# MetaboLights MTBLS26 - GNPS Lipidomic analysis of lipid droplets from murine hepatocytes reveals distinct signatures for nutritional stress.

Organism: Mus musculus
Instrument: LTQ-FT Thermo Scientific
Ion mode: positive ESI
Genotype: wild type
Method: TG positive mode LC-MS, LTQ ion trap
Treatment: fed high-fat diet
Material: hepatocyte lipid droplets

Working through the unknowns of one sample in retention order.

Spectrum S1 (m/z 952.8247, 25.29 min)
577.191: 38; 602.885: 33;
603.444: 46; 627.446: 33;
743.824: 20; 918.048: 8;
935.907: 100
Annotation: Best ion formula, uncertain: C61H110NO6+. This scan alone may not settle the call. Much of the strong signal is not assigned to this ion.

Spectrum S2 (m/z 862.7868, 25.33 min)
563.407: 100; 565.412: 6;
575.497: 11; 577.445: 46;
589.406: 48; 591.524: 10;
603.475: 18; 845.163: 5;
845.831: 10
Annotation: Best ion formula, uncertain: C54H104NO6+. Much of the strong signal is not assigned to this ion.

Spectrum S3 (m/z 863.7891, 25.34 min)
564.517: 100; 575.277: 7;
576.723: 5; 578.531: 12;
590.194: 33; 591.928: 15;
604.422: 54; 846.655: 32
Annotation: Best ion formula, uncertain: C54H104NO6+. The selected precursor is its M+1 isotope peak.

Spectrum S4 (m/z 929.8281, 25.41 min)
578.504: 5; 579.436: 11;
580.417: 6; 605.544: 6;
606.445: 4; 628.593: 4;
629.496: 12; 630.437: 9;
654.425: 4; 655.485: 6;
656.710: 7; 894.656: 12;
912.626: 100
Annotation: Best ion formula, uncertain: C58H109N2O6+. Another ion of the same compound would help confirm this. Much of the strong signal is not assigned to this ion.

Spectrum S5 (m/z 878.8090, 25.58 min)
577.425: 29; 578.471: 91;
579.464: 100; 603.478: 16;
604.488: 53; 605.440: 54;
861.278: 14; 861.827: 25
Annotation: Composition C55H108NO6+; not identified further. This scan alone may not settle the call. Much of the strong signal is not assigned to this ion.

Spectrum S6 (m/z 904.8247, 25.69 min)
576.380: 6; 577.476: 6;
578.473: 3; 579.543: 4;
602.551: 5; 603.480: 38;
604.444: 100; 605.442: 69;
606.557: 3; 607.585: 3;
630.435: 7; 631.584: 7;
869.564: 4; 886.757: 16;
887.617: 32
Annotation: Best ion formula, uncertain: C57H110NO6+. This scan alone may not settle the call. Much of the strong signal is not assigned to this ion.

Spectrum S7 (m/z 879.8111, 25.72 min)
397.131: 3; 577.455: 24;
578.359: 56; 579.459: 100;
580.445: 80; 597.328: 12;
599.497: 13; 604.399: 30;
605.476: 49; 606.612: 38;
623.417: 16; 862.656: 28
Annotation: Best ion formula, uncertain: C55H108NO6+. The selected precursor is its M+1 isotope peak.

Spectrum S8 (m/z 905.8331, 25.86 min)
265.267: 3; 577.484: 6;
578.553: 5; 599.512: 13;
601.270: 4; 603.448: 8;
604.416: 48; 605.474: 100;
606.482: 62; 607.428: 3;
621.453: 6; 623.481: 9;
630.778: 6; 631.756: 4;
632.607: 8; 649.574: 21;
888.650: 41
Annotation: Best ion formula, uncertain: C57H110NO6+. The selected precursor is its M+1 isotope peak.

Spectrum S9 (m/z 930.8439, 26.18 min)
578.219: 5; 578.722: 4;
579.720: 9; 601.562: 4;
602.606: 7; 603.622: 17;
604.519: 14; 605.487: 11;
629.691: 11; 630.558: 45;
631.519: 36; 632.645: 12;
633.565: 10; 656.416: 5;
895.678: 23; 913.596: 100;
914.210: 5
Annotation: Best ion formula, uncertain: C59H112NO6+. Much of the strong signal is not assigned to this ion.

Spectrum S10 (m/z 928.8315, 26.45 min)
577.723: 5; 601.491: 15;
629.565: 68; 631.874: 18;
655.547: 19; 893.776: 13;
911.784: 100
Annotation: Best ion formula, uncertain: C59H110NO6+. Much of the strong signal is not assigned to this ion.

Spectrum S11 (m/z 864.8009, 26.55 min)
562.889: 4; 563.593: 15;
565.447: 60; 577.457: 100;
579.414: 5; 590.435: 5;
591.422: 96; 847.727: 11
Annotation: Best ion formula, uncertain: C54H106NO6+. This scan alone may not settle the call. Much of the strong signal is not assigned to this ion.

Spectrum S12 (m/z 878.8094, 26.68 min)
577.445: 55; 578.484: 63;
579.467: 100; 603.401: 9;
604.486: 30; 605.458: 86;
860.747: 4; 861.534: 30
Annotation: Best ion formula, uncertain: C55H106NO6+. The selected precursor is its M+2 isotope peak.

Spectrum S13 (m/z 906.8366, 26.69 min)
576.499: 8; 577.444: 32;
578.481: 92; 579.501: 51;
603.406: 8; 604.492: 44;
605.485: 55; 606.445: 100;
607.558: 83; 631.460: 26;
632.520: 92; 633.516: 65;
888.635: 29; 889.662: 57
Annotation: Best ion formula, uncertain: C57H110NO6+. The selected precursor is its M+2 isotope peak.

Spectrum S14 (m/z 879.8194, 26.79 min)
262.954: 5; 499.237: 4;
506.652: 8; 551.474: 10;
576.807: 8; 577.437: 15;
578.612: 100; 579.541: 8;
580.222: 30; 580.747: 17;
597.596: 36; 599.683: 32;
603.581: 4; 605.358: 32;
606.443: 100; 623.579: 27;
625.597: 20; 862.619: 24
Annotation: Best ion formula, uncertain: C55H108NO6+. The selected precursor is its M+1 isotope peak.

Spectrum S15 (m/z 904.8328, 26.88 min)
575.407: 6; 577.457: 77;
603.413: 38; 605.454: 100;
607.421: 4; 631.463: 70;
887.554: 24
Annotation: Composition C57H110NO6+; not identified further. This scan alone may not settle the call. Much of the strong signal is not assigned to this ion.

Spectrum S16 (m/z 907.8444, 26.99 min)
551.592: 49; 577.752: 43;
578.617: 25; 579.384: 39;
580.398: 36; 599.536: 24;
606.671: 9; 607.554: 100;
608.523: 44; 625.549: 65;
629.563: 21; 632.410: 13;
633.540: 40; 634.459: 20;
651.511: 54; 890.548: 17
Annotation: Best ion formula, uncertain: C57H112NO6+. The selected precursor is its M+1 isotope peak.

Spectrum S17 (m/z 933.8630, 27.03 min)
576.544: 5; 577.606: 9 (C38H77N2O+);
578.416: 5; 602.467: 5;
603.599: 33; 604.564: 39 (C39H74NO3+);
605.433: 58; 606.578: 26 (C39H76NO3+);
631.531: 13; 632.498: 44;
633.529: 100; 634.512: 77;
635.506: 5; 636.544: 8;
649.533: 13; 659.528: 18;
915.281: 5; 916.636: 75
Annotation: Best ion formula, uncertain: C58H113N2O6+. Another ion of the same compound would help confirm this. (p = 0.66)

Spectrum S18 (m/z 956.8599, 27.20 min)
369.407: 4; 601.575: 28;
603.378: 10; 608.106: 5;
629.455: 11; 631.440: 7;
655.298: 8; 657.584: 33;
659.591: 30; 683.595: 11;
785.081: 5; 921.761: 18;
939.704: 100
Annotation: Composition C61H114NO6+; not identified further. Much of the strong signal is not assigned to this ion.

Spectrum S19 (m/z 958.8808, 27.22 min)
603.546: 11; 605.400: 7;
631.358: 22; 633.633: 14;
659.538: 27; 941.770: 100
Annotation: Best ion formula, uncertain: C61H116NO6+. Much of the strong signal is not assigned to this ion.

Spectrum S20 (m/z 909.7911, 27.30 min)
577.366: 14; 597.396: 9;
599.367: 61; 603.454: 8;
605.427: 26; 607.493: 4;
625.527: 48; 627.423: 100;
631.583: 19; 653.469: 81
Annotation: Best ion formula, uncertain: C57H106NaO6+. Another ion of the same compound would help confirm this. Much of the strong signal is not assigned to this ion.

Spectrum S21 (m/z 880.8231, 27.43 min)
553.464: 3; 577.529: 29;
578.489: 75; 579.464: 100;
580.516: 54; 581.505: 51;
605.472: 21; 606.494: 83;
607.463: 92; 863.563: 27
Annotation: Best ion formula, uncertain: C55H108NO6+. The selected precursor is its M+2 isotope peak.

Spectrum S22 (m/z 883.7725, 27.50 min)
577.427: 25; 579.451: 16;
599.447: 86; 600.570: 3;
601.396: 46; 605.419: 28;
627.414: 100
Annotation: Best ion formula, uncertain: C55H104NaO6+. Another ion of the same compound would help confirm this. Much of the strong signal is not assigned to this ion.

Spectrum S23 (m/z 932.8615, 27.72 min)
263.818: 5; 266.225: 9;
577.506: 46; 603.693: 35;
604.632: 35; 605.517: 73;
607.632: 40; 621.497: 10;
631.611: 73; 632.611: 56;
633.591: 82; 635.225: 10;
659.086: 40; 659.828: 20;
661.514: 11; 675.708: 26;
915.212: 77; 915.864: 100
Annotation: Best ion formula, uncertain: C59H114NO6+.

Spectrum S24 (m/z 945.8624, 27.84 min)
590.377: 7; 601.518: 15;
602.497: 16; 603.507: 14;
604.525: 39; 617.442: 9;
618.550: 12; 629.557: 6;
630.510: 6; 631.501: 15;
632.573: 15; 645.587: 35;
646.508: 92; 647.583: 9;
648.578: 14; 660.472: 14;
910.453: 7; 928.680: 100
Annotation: Best ion formula, uncertain: C59H113N2O6+. Another ion of the same compound would help confirm this. Much of the strong signal is not assigned to this ion.

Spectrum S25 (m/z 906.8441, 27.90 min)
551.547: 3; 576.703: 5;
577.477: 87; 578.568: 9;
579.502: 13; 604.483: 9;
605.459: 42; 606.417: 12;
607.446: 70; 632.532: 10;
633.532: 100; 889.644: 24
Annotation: Best ion formula, uncertain: C57H112NO6+. Much of the strong signal is not assigned to this ion.
